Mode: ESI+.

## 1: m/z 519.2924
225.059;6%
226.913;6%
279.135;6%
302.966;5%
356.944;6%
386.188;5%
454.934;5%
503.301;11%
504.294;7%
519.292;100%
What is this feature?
Ion formula C27H44NaO8+; adduct and structure open. Another ion of the same compound would help confirm this. RT = 3.4 min

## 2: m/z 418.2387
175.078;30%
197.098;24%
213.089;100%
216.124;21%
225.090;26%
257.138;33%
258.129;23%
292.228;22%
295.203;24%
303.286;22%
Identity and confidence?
Ion formula probably C27H32NO3+. This scan alone may not settle the call. Much of the strong signal is not assigned to this ion. RT = 4.5 min

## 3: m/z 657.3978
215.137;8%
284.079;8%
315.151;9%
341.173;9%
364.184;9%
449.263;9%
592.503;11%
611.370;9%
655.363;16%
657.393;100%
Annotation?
Ion formula C36H58NaO9+; adduct and structure open. Another ion of the same compound would help confirm this. RT = 4.8 min

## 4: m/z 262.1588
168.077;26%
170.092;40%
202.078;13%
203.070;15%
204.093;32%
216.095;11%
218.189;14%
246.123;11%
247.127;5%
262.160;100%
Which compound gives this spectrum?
Ion formula probably C19H20N+. RT = 5.3 min

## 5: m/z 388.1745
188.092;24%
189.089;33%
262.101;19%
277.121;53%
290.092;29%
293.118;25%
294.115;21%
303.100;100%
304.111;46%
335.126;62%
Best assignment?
Ion formula probably C21H26NO6+. RT = 5.5 min

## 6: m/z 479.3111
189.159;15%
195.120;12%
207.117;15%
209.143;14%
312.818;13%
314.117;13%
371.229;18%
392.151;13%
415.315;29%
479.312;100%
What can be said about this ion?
Ion formula probably C26H43N2O6+. RT = 5.9 min

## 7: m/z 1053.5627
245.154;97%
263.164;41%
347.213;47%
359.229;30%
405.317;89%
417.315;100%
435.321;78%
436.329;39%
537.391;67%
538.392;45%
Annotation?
Ion formula probably C54H85O20+. This scan alone may not settle the call. RT = 6.0 min

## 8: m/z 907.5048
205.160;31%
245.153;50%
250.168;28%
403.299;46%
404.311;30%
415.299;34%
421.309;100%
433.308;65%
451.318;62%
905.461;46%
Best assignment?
Ion formula probably C48H75O16+. (p = 0.59). RT = 6.0 min.
Peak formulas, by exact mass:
m/z 451.318 C30H43O3+
m/z 433.308 C30H41O2+
m/z 421.309 C29H41O2+
m/z 415.299 C30H39O+
m/z 403.299 C29H39O+
m/z 245.153 C16H21O2+

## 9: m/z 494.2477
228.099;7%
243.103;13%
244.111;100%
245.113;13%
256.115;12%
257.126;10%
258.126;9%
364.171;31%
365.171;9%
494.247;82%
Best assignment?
Ranked ion formulas (unconfirmed): C24H36N3O8+ 0.09. RT = 7.8 min

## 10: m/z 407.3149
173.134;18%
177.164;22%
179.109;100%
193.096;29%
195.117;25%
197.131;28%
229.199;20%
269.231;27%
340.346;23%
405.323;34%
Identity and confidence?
Ion formula probably C25H43O4+. Much of the strong signal is not assigned to this ion. RT = 9.2 min

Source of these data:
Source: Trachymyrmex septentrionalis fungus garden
Acquired on: maXis
Sample: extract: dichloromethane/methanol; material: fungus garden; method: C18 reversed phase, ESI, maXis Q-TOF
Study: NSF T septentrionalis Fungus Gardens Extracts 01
